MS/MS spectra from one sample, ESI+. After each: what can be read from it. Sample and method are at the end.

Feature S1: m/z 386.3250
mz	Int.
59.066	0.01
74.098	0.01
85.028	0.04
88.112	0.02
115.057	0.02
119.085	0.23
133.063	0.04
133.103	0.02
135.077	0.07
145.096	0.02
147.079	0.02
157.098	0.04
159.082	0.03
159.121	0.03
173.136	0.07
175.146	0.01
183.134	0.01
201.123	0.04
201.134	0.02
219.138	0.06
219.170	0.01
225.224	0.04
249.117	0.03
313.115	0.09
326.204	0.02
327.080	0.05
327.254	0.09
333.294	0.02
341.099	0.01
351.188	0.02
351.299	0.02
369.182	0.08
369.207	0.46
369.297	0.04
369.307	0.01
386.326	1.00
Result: By mass alone: 119.085 C9H11+, 85.028 C4H5O2+. It comes off at 1.2 min.

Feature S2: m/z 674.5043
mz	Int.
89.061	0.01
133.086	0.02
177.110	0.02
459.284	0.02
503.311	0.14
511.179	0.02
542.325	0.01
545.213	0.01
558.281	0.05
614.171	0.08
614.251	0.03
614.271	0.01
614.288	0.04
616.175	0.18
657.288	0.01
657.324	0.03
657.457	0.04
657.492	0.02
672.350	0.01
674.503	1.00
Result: Tentative composition C33H72NO12+. This spectrum alone may not be enough to confirm it. It comes off at 1.3 min.

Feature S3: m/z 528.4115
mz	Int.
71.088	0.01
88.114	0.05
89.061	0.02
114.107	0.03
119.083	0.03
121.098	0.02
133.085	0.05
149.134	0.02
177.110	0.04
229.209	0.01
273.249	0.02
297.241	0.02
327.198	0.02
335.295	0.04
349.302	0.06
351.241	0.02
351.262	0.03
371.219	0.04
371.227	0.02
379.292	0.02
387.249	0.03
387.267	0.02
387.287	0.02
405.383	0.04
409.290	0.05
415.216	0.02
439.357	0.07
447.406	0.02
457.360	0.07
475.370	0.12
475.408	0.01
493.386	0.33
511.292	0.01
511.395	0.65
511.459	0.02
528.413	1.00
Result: Tentative composition C26H58NO9+. This scan alone may not settle the call. It comes off at 1.2 min.

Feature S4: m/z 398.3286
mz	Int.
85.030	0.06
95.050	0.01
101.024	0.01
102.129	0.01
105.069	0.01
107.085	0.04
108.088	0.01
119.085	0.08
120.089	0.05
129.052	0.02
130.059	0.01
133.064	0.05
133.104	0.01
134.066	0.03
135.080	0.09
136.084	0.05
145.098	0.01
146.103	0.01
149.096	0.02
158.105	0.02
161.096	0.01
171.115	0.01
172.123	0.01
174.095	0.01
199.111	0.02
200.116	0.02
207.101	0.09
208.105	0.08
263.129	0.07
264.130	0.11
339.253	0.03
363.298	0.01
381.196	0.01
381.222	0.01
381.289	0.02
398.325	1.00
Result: Tentative composition C23H44NO4+. It comes off at 1.2 min.

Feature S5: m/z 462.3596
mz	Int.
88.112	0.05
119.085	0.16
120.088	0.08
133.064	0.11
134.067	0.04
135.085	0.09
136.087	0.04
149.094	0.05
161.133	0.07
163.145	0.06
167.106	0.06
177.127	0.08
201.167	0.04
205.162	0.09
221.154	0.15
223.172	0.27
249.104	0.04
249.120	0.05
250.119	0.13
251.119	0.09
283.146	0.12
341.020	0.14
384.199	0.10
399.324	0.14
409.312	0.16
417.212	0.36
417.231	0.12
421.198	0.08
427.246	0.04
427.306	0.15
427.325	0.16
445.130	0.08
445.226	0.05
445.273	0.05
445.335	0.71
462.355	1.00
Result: Tentative composition C28H48NO4+. This scan alone may not settle the call. It comes off at 1.2 min.

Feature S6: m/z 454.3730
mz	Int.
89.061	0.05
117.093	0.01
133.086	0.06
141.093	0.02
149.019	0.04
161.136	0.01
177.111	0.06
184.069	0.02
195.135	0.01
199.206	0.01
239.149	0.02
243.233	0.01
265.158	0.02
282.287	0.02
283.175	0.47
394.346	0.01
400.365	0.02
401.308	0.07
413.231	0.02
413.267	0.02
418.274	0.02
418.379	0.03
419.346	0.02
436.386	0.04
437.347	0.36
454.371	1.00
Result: Ion C23H52NO7+, likely [M+NH4]+ of C23H48O7; structure open. This scan alone may not settle the call. (p = 0.73). It comes off at 1.3 min.
Chance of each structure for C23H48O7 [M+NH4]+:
- CCCCCCCCCCCOCCOCCOCCOCCOCCOCCO: 32%
- not listed: 68%
Peak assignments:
- 133.086: C6H13O3+
- 283.175: C12H27O7+
- 437.347: C23H49O7+ loss of NH3
- 454.371: precursor

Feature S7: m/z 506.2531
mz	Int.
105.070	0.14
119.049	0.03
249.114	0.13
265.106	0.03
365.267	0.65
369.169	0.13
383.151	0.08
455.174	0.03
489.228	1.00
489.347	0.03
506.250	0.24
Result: Tentative composition C30H36NO6+. (p = 0.57). It comes off at 1.5 min.
Peak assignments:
- 105.070: C8H9+
- 249.114: C17H15NO+•
- 369.169: C22H25O5+
- 489.228: C30H33O6+ loss of NH3
- 506.250: precursor

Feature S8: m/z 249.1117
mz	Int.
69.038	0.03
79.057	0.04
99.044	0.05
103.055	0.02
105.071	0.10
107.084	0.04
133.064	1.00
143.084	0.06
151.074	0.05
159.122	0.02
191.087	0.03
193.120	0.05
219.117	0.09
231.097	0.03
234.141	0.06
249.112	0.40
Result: Formula candidates: C14H17O4+ (score 0.87, explains 34%). If right, neutral C14H16O4, [M+H]+. Under C14H17O4+: assigned ions: 143.084 C11H11+, 133.064 C9H9O+, 99.044 C5H7O2+. It comes off at 1.3 min.

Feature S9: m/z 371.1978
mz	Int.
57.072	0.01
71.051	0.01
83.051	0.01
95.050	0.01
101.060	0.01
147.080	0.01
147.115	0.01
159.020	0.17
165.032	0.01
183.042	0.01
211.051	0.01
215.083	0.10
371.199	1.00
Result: Likely metal adduct ion. (p = 0.51). It comes off at 1.3 min.

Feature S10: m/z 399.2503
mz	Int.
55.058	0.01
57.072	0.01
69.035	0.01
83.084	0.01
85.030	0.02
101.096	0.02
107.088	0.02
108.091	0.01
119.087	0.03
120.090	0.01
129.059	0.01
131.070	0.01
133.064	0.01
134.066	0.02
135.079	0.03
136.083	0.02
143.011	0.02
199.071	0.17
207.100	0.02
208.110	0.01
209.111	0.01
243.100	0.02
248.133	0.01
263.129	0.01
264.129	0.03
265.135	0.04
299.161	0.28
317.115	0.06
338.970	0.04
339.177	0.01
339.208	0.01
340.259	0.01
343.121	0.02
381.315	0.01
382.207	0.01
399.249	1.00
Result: [M+H]+ of C18H39O7P; best candidate, uncertain: Tri(butoxyethyl)phosphate, CCCCOCCOP(=O)(OCCOCCCC)OCCOCCCC. It comes off at 1.2 min.

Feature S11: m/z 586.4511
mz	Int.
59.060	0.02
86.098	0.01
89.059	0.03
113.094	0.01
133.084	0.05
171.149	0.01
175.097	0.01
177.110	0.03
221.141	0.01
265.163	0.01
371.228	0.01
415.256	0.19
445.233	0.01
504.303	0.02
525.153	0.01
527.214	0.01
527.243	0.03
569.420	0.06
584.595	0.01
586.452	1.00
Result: Tentative composition C29H64NO10+. This scan alone may not settle the call. It comes off at 1.2 min.

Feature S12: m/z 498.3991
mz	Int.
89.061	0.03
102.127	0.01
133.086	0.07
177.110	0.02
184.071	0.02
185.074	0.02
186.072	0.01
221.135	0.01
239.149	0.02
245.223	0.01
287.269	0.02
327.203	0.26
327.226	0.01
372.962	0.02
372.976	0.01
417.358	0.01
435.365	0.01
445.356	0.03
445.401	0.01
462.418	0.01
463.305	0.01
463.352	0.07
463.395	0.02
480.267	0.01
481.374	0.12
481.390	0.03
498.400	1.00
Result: Tentative composition C25H56NO8+. This scan alone may not settle the call. It comes off at 1.3 min.

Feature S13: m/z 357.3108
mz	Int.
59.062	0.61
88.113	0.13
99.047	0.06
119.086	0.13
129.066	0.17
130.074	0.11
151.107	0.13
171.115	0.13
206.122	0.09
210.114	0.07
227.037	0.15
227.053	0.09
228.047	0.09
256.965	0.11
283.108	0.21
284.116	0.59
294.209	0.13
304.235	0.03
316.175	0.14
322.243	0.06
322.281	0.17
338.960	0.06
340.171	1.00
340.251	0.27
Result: By mass alone: 151.107 C5H15N2O3+, 119.086 C9H11+. It comes off at 1.2 min.

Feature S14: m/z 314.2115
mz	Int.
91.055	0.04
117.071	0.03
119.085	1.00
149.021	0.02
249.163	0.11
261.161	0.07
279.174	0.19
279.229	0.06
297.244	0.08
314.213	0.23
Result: Ion C20H28NO2+, likely [M+NH4]+ of C20H24O2; structure open. (p = 0.79). It comes off at 1.3 min.
Peak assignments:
- 119.085: C9H11+
- 249.163: C19H21+ loss of CH7NO2
- 279.174: C20H23O+ loss of H2O + NH3
- 314.213: precursor

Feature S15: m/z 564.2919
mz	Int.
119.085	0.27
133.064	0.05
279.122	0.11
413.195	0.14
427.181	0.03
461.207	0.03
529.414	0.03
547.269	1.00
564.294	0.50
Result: Tentative composition C33H42NO7+. (p = 0.57). It comes off at 1.5 min.
Peak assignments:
- 119.085: C9H11+
- 133.064: C9H9O+
- 279.122: C15H19O5+
- 413.195: C24H29O6+
- 547.269: C33H39O7+ loss of NH3
- 564.294: precursor

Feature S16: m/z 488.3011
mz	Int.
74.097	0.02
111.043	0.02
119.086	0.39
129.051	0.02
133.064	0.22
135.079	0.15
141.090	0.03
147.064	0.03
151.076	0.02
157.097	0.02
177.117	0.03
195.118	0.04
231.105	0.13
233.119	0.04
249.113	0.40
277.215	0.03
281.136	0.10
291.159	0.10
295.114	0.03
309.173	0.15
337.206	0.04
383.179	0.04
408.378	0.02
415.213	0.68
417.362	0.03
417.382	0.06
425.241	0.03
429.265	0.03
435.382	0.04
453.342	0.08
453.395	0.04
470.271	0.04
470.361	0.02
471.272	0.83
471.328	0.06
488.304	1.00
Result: Precursor loses NH3 to 471.272. Formula candidates: C28H42NO6+ (score 0.88, explains 69%). If right, neutral C28H38O6, [M+NH4]+. Under C28H42NO6+: main product ions: 471.272 C28H39O6+, 415.213 C24H31O6+, 291.159 C17H23O4+, 135.079 C9H11O+, 133.064 C9H9O+, 119.086 C9H11+. It comes off at 1.3 min.

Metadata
This injection: run type: pooled QC
Project: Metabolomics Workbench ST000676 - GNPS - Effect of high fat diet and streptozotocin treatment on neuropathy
